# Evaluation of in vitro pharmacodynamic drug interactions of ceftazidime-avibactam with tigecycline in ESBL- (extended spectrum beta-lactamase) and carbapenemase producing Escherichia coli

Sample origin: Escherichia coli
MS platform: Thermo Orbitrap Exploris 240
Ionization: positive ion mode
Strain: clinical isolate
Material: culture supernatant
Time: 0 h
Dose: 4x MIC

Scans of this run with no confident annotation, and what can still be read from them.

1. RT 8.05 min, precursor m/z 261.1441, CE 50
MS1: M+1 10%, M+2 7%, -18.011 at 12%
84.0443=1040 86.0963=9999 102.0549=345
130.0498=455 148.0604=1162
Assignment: Likely Leu-Glu, CC(C)CC(N)C(=O)NC(CCC(=O)O)C(=O)O or a close isomer (C11H20N2O5, [M+H]+).
Peak assignments: 84.0443 = C4H6NO+ | 86.0963 = C5H12N+ | 130.0498 = C5H8NO3+ | 148.0604 = C5H10NO4+
Structure candidates for C11H20N2O5 [M+H]+, most likely first: Leu-Glu, CC(C)CC(N)C(=O)NC(CCC(=O)O)C(=O)O (0.88) | something else (0.12)

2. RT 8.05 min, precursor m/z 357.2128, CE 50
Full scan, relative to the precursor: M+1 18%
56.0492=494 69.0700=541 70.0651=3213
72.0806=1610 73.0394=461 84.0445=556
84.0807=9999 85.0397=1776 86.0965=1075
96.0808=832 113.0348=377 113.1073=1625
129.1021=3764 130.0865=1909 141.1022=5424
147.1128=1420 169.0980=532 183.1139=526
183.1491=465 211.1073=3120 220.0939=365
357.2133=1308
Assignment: Likely formula C16H28N4O5 ([M+H]+, ion C16H29N4O5+).
Peak assignments: 56.0492 = C3H6N+ | 69.0700 = C5H9+ | 70.0651 = C4H8N+ | 72.0806 = C4H10N+ | 73.0394 = C2H5N2O+ | 84.0445 = C4H6NO+ | 84.0807 = C5H10N+ | 85.0397 = C3H5N2O+ | 86.0965 = C5H12N+ | 96.0808 = C6H10N+ | 113.1073 = C6H13N2+ | 129.1021 = C6H13N2O+ | 130.0865 = C6H12NO2+ | 141.1022 = C7H13N2O+ | 147.1128 = C6H15N2O2+ | 183.1491 = C10H19N2O+ | 211.1073 = C10H15N2O3+ | 357.2133 = C16H29N4O5+ (precursor)
Structure candidates for C16H28N4O5 [M+H]+, most likely first: PyroGlu-Val-Lys, CC(C)C(NC(=O)C1CCC(=O)N1)C(=O)NC(CCCCN)C(=O)O (0.26) | something else (0.74)

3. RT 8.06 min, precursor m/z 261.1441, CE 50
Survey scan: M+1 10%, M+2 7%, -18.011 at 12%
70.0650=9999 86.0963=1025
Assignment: The ion is C11H21N2O5+. This scan alone may not settle the call.
Peak assignments: 70.0650 = C4H8N+ | 86.0963 = C5H12N+

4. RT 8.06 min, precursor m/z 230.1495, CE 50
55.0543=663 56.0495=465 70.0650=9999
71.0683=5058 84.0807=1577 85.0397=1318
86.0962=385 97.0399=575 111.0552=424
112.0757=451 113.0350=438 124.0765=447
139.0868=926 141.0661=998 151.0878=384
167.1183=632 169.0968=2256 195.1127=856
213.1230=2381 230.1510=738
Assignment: Tentative composition C10H20N3O3+. The spectrum may be mixed.
Peak assignments: 55.0543 = C4H7+ | 56.0495 = C3H6N+ | 70.0650 = C4H8N+ | 84.0807 = C5H10N+ | 85.0397 = C3H5N2O+ | 97.0399 = C4H5N2O+ | 111.0552 = C5H7N2O+ | 112.0757 = C6H10NO+ | 113.0350 = C4H5N2O2+ | 124.0765 = C7H10NO+ | 139.0868 = C7H11N2O+ loss of C3H9NO2 | 141.0661 = C6H9N2O2+ loss of C4H11NO | 167.1183 = C9H15N2O+ loss of CH5NO2 | 169.0968 = C8H13N2O2+ loss of C2H7NO | 195.1127 = C10H15N2O2+ loss of H2O + NH3 | 213.1230 = C10H17N2O3+ loss of NH3 | 230.1510 = C10H20N3O3+ (precursor)

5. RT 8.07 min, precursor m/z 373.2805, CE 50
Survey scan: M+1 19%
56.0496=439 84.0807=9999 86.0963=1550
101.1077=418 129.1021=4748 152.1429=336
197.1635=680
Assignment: Tentatively Leu-Lys-Leu, CC(C)CC(N)C(=O)NC(CCCCN)C(=O)NC(CC(C)C)C(=O)O or a related isomer (C18H36N4O4, [M+H]+). Class: Polypeptides.
Peak assignments: 56.0496 = C3H6N+ | 84.0807 = C5H10N+ | 86.0963 = C5H12N+ | 101.1077 = C5H13N2+ | 129.1021 = C6H13N2O+

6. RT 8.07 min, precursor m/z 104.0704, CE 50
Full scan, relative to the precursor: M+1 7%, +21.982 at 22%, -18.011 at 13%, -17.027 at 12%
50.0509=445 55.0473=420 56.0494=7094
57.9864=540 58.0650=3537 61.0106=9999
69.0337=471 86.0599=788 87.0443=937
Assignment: Likely formula C4H9NO2 ([M+H]+, ion C4H10NO2+).
Peak assignments: 56.0494 = C3H6N+ loss of CH4O2 | 58.0650 = C3H8N+ loss of CH2O2 | 69.0337 = C4H5O+ loss of H2O + NH3 | 86.0599 = C4H8NO+ loss of H2O | 87.0443 = C4H7O2+ loss of NH3
Structure candidates for C4H9NO2 [M+H]+, most likely first: (3-aminooxetan-3-yl)methanol, NC1(CO)COC1 (0.11) | something else (0.89)

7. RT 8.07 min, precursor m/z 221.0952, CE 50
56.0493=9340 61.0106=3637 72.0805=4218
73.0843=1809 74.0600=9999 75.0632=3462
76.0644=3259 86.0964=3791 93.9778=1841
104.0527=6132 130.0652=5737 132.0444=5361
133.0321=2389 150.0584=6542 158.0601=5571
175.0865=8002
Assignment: Tentatively Alanyl-methionine, CSCCC(NC(=O)C(C)N)C(=O)O or a related isomer (C8H16N2O3S, [M+H]+).
Peak assignments: 56.0493 = C3H6N+ | 61.0106 = C2H5S+ | 72.0805 = C4H10N+ | 74.0600 = C3H8NO+ | 86.0964 = C5H12N+ | 104.0527 = C4H10NS+ | 133.0321 = C5H9O2S+ loss of C3H8N2O | 150.0584 = C5H12NO2S+ loss of C3H5NO
Structure candidates for C8H16N2O3S [M+H]+, most likely first: Alanyl-methionine, CSCCC(NC(=O)C(C)N)C(=O)O (0.51) | something else (0.49)

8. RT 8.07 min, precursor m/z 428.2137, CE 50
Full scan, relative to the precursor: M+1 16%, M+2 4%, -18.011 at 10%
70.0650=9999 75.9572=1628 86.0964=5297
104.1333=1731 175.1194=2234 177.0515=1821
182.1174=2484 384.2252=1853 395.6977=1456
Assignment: Neutral losses: CO2 to 384.2252. Fragments with one fitting formula: 86.0964 C5H12N+, 70.0650 C4H8N+.
